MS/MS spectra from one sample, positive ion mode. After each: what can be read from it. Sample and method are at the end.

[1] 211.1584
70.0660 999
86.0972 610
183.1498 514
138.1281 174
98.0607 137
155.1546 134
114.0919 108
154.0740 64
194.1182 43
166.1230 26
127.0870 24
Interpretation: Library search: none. No formula scored well. Fragments with one fitting formula: 138.1281 C9H16N+. Elutes at 6.7 min.

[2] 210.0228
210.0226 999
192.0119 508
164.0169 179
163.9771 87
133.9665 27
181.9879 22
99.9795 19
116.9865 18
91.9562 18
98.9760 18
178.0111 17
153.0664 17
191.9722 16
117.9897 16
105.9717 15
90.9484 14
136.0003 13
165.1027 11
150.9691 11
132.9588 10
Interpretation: Tentative composition C9H8NO3S+. Elutes at 6.7 min.
Peaks:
- 164.0169 = C8H6NOS+ loss of CH2O2
- 192.0119 = C9H6NO2S+ loss of H2O
- 210.0226 = C9H8NO3S+ precursor

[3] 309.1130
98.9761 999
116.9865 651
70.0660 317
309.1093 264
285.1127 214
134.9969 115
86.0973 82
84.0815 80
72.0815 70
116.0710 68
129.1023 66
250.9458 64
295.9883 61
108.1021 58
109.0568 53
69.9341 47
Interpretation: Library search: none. No formula scored well. Fragments with one fitting formula: 129.1023 C6H13N2O+, 116.0710 C5H10NO2+, 84.0815 C5H10N+, 72.0815 C4H10N+. Elutes at 6.9 min.

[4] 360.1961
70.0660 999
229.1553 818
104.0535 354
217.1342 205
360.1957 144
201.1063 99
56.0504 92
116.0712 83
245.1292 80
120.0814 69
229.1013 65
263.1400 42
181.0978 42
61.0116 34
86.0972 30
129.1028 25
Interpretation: C16H30N3O4S+; most likely C16H29N3O4S as [M+H]+. No structure assigned. Class: Carboxylic acids and derivatives. Elutes at 6.8 min.
Peaks:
- 56.0504 = C3H6N+
- 70.0660 = C4H8N+
- 104.0535 = C4H10NS+
- 116.0712 = C5H10NO2+
- 120.0814 = C8H10N+
- 181.0978 = C9H13N2O2+
- 201.1063 = C9H17N2OS+
- 217.1342 = C13H17N2O+
- 229.1013 = C10H17N2O2S+
- 229.1553 = C11H21N2O3+
- 245.1292 = C14H17N2O2+
- 263.1400 = C14H19N2O3+ loss of C2H11NOS
- 360.1957 = C16H30N3O4S+ precursor
Possible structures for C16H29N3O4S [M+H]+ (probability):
- Met-Pro-Leu, CSCCC(N)C(=O)N1CCCC1C(=O)NC(CC(C)C)C(=O)O (0.20)
- Met-Pro-Ile, CCC(C)C(NC(=O)C1CCCN1C(=O)C(N)CCSC)C(=O)O (0.17)
- not listed (0.63)

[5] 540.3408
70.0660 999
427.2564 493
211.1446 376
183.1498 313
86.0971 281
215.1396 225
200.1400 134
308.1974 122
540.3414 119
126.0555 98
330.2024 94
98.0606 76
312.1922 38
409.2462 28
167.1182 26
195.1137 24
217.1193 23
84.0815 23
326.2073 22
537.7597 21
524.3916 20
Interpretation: Tentatively CCC(C)C(N)C(=O)N1CCCC1C(=O)N1CCCC1C(=O)NC(CC(C)C)C(=O)NC(C(=O)O)C(C)O or a related isomer (C26H45N5O7, [M+H]+). Class: Polypeptides. Elutes at 6.8 min.
Peaks:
- 70.0660 = C4H8N+
- 86.0971 = C5H12N+
- 98.0606 = C5H8NO+
- 126.0555 = C6H8NO2+
- 183.1498 = C10H19N2O+
- 200.1400 = C9H18N3O2+
- 211.1446 = C11H19N2O2+
- 215.1396 = C10H19N2O3+
- 308.1974 = C16H26N3O3+
- 427.2564 = C20H35N4O6+
- 540.3414 = C26H46N5O7+ precursor
Possible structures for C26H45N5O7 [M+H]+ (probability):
- CCC(C)C(N)C(=O)N1CCCC1C(=O)N1CCCC1C(=O)NC(CC(C)C)C(=O)NC(C(=O)O)C(C)O (0.28)
- CCC(C)C(N)C(=O)N1CCCC1C(=O)N1CCCC1C(=O)NC(C(=O)NC(C(=O)O)C(C)O)C(C)CC (in silico) (0.03)
- CC(C)CC(N)C(=O)N1CCCC1C(=O)N1CCCC1C(=O)NC(CC(C)C)C(=O)NC(C(=O)O)C(C)O (in silico) (0.03)
- not listed (0.66)

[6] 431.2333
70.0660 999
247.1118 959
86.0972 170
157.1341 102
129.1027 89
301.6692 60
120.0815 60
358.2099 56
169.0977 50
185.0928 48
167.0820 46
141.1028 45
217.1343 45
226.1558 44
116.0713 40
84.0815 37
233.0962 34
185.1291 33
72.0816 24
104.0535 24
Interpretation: Tentatively CSCCC(NC(=O)C1CCCN1C(=O)C(CC(C)C)NC(=O)C(C)N)C(=O)O or a related isomer (C19H34N4O5S, [M+H]+). Class: Polypeptides. Elutes at 6.8 min.
Peaks:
- 70.0660 = C4H8N+
- 86.0972 = C5H12N+
- 116.0713 = C5H10NO2+
- 120.0815 = C8H10N+
- 129.1027 = C6H13N2O+
- 141.1028 = C7H13N2O+
- 157.1341 = C8H17N2O+
- 167.0820 = C8H11N2O2+
- 169.0977 = C8H13N2O2+
- 185.0928 = C8H13N2O3+
- 217.1343 = C13H17N2O+
- 226.1558 = C11H20N3O2+
- 247.1118 = C10H19N2O3S+
Possible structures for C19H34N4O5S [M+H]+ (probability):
- CCC(C)C(NC(=O)C(C)N)C(=O)N1CCCC1C(=O)NC(CCSC)C(=O)O (0.26)
- CSCCC(NC(=O)C1CCCN1C(=O)C(CC(C)C)NC(=O)C(C)N)C(=O)O (0.16)
- not listed (0.58)

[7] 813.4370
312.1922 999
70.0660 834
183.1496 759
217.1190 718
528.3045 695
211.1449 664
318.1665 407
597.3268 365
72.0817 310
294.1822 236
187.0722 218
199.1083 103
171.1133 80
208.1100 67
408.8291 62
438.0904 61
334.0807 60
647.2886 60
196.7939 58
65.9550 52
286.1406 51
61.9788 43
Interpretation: C36H61N8O13+; most likely C36H60N8O13 as [M+H]+. No structure assigned. A better scan would help confirm this. Elutes at 6.7 min.
Peaks:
- 70.0660 = C4H8N+
- 72.0817 = C4H10N+
- 171.1133 = C8H15N2O2+
- 183.1496 = C10H19N2O+
- 187.0722 = C7H11N2O4+
- 199.1083 = C9H15N2O3+
- 211.1449 = C11H19N2O2+
- 217.1190 = C9H17N2O4+
- 286.1406 = C12H20N3O5+
- 294.1822 = C15H24N3O3+
- 312.1922 = C15H26N3O4+
- 318.1665 = C13H24N3O6+
- 438.0904 = C16H16N5O10+

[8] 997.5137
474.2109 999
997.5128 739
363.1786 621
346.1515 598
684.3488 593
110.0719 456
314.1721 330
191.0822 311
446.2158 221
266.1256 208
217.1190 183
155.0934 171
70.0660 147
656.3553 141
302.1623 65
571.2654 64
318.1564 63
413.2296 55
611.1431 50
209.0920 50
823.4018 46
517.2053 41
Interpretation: Tentative composition C46H69N12O13+. Elutes at 6.7 min.
Peaks:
- 70.0660 = C4H8N+
- 110.0719 = C5H8N3+
- 155.0934 = C6H11N4O+
- 191.0822 = C10H11N2O2+
- 209.0920 = C10H13N2O3+
- 217.1190 = C9H17N2O4+
- 266.1256 = C11H16N5O3+
- 302.1623 = C15H20N5O2+
- 314.1721 = C14H24N3O5+
- 413.2296 = C20H33N2O7+
- 997.5128 = C46H69N12O13+ precursor

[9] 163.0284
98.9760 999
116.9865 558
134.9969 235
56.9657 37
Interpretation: Likely inorganic or metal-containing ion. Elutes at 6.8 min.

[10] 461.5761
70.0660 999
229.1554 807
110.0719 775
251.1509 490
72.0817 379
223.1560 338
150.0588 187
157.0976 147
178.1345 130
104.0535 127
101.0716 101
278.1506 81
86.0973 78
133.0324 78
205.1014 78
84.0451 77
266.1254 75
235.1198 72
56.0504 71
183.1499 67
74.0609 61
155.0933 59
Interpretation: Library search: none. No formula scored well. Fragments with one fitting formula: 157.0976 C7H13N2O2+, 155.0933 C6H11N4O+, 110.0719 C5H8N3+, 101.0716 C4H9N2O+, 84.0451 C4H6NO+. Possible markers: 110.0719 (histidine immonium). Elutes at 6.8 min.

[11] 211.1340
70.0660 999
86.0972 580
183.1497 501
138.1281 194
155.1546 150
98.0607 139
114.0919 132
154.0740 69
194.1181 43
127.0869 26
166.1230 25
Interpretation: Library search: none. No formula scored well. Fragments with one fitting formula: 86.0972 C5H12N+. Possible markers: 86.0972 (leucine or isoleucine immonium). Elutes at 6.8 min.

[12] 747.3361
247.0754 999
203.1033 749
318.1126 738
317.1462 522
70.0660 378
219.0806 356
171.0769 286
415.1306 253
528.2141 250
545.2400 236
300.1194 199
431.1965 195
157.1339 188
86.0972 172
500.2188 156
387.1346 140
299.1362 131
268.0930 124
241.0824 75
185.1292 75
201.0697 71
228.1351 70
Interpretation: C30H51N8O12S+; most likely C30H50N8O12S as [M+H]+. No structure assigned. Elutes at 6.7 min.
Peaks:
- 70.0660 = C4H8N+
- 86.0972 = C5H12N+
- 157.1339 = C8H17N2O+
- 171.0769 = C7H11N2O3+
- 185.1292 = C9H17N2O2+
- 203.1033 = C8H15N2O4+
- 228.1351 = C10H18N3O3+
- 241.0824 = C10H13N2O5+
- 299.1362 = C12H19N4O5+
- 300.1194 = C12H18N3O6+
- 318.1126 = C12H20N3O5S+
- 415.1306 = C16H23N4O7S+

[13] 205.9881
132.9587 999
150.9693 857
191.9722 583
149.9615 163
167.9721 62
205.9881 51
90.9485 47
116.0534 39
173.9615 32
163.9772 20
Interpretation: Likely inorganic or metal-containing ion. Elutes at 6.8 min.

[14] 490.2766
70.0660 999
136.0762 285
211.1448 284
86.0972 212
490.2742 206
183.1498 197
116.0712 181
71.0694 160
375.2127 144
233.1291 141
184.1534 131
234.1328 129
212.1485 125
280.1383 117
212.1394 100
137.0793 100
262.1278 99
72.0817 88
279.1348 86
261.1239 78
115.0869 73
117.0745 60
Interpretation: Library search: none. No formula scored well. Fragments with one fitting formula: 136.0762 C8H10NO+, 116.0712 C5H10NO2+, 115.0869 C5H11N2O+, 86.0972 C5H12N+. Possible markers: 136.0762 (tyrosine immonium), 86.0972 (leucine or isoleucine immonium). Elutes at 6.8 min.

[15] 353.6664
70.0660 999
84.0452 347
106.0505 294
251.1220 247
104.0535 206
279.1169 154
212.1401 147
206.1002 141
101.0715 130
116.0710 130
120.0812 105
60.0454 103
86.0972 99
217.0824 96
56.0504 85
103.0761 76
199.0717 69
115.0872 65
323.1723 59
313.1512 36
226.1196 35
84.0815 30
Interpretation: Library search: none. No formula scored well. Fragments with one fitting formula: 120.0812 C8H10N+, 116.0710 C5H10NO2+, 115.0872 C5H11N2O+, 106.0505 C3H8NO3+, 103.0761 C5H11O2+, 101.0715 C4H9N2O+, 86.0972 C5H12N+, 84.0452 C4H6NO+. Possible markers: 84.0452 (glutamate or glutamine fragment). Elutes at 6.8 min.

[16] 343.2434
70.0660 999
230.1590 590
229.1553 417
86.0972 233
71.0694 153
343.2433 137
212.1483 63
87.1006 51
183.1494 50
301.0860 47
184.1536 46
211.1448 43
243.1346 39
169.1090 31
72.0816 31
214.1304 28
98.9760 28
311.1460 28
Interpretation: [M+H]+ of C17H31N3O4; probably diprotin A, CCC(C)C(N)C(=O)N1CCCC1C(=O)NC(C(=O)O)C(C)CC or a near isomer. What was isolated is the M+1 isotope of that ion. Elutes at 6.8 min.

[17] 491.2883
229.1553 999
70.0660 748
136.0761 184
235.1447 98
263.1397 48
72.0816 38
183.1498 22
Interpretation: Tentative composition C25H39N4O6+. Elutes at 6.8 min.
Peaks:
- 70.0660 = C4H8N+
- 136.0761 = C8H10NO+
- 229.1553 = C11H21N2O3+
- 235.1447 = C13H19N2O2+
- 263.1397 = C14H19N2O3+

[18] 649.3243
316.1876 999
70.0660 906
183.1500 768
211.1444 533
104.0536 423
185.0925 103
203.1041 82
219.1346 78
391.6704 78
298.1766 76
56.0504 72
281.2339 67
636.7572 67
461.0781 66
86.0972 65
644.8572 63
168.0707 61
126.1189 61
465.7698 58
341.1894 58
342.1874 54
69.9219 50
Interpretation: C27H49N6O10S+; most likely C27H48N6O10S as [M+H]+. No structure assigned. Class: Carboxylic acids and derivatives. Elutes at 6.7 min.
Peaks:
- 56.0504 = C3H6N+
- 70.0660 = C4H8N+
- 86.0972 = C5H12N+
- 104.0536 = C4H10NS+
- 183.1500 = C10H19N2O+
- 185.0925 = C8H13N2O3+
- 211.1444 = C11H19N2O2+
- 219.1346 = C9H19N2O4+
- 281.2339 = C15H29N4O+
- 298.1766 = C14H24N3O4+
- 316.1876 = C14H26N3O5+

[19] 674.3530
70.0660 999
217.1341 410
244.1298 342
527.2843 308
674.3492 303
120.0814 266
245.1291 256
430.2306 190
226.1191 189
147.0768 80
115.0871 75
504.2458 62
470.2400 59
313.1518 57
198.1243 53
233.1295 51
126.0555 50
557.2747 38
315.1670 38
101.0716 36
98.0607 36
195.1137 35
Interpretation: Tentatively CC(C)C(NC(=O)C(CO)NC(=O)C(CCC(N)=O)NC(=O)C1CCCN1C(=O)C1CCCN1C(=O)C(N)Cc1ccccc1)C(=O)O or a related isomer (C32H47N7O9, [M+H]+). Class: Polypeptides. Elutes at 6.8 min.
Peaks:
- 70.0660 = C4H8N+
- 115.0871 = C5H11N2O+
- 120.0814 = C8H10N+
- 126.0555 = C6H8NO2+
- 147.0768 = C5H11N2O3+
- 198.1243 = C9H16N3O2+
- 217.1341 = C13H17N2O+
- 226.1191 = C10H16N3O3+
- 233.1295 = C13H17N2O2+
- 244.1298 = C10H18N3O4+
- 245.1291 = C14H17N2O2+
- 313.1518 = C13H21N4O5+
- 430.2306 = C18H32N5O7+
- 470.2400 = C23H36NO9+
- 504.2458 = C24H34N5O7+
- 527.2843 = C23H39N6O8+
- 674.3492 = C32H48N7O9+ precursor
Possible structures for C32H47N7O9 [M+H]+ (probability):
- CC(C)C(NC(=O)C(CO)NC(=O)C(CCC(N)=O)NC(=O)C1CCCN1C(=O)C1CCCN1C(=O)C(N)Cc1ccccc1)C(=O)O (0.19)
- CC(N)C(=O)NC(C(=O)N1CCCC1C(=O)NC(Cc1ccc(O)cc1)C(=O)N1CCCC1C(=O)NC(CCC(N)=O)C(=O)O)C(C)C (0.05)
- CC(C)C(NC(=O)C1CCCN1C(=O)C(N)Cc1ccccc1)C(=O)NC(CO)C(=O)N1CCCC1C(=O)NC(CCC(N)=O)C(=O)O (in silico) (0.04)
- not listed (0.72)

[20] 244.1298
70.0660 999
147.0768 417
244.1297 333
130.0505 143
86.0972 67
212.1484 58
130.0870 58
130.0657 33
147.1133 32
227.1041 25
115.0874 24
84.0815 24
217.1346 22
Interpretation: [M+H]+ of C10H17N3O4; probably Pro-Gln, NC(=O)CCC(NC(=O)C1CCCN1)C(=O)O or a near isomer. Class: Carboxylic acids and derivatives. Elutes at 6.7 min.
Peaks:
- 70.0660 = C4H8N+
- 86.0972 = C5H12N+
- 130.0505 = C5H8NO3+
- 130.0870 = C6H12NO2+
- 147.0768 = C5H11N2O3+ loss of C5H7NO
- 244.1297 = C10H18N3O4+ precursor
Possible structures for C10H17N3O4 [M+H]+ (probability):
- Pro-Gln, NC(=O)CCC(NC(=O)C1CCCN1)C(=O)O (0.41)
- not listed (0.59)

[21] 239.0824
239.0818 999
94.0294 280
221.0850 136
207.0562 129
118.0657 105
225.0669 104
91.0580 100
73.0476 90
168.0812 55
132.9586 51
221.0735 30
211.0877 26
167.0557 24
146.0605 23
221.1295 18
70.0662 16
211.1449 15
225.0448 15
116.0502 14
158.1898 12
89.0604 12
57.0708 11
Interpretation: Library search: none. No formula scored well. Losses from the precursor: CH4O to 207.0562. Fragments with one fitting formula: 118.0657 C8H8N+, 94.0294 C5H4NO+. Elutes at 6.9 min.

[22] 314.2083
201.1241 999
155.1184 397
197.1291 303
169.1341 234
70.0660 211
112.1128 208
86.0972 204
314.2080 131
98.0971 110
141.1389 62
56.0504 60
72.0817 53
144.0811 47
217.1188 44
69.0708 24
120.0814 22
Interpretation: C15H28N3O4+; most likely C15H27N3O4 as [M+H]+. No structure assigned. Class: Carboxylic acids and derivatives. Elutes at 6.8 min.
Peaks:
- 56.0504 = C3H6N+
- 70.0660 = C4H8N+
- 72.0817 = C4H10N+
- 86.0972 = C5H12N+
- 98.0971 = C6H12N+
- 112.1128 = C7H14N+
- 141.1389 = C8H17N2+
- 144.0811 = C10H10N+
- 155.1184 = C8H15N2O+
- 169.1341 = C9H17N2O+
- 197.1291 = C10H17N2O2+
- 201.1241 = C9H17N2O3+
- 217.1188 = C9H17N2O4+ loss of C6H11N
- 314.2080 = C15H28N3O4+ precursor

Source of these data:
Organism or sample type: Pseudomonas frederiksbergensis
Instrument: Q Exactive
Study design: Soil bacterial isolates from a citizen-science antibiotic discovery project were grown and extracted for LC-MS/MS. The dataset was used to mine non-ribosomal peptides by matching spectra to genomes. Runs are one per strain plus blanks or controls, with no treatment groups.
Preparation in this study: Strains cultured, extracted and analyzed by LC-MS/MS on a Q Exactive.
Strain: OS210
Dataset: Tiny Earth JGI strains Batch 1
Keywords: Tiny Earth, JGI, Antibiotic Discovery
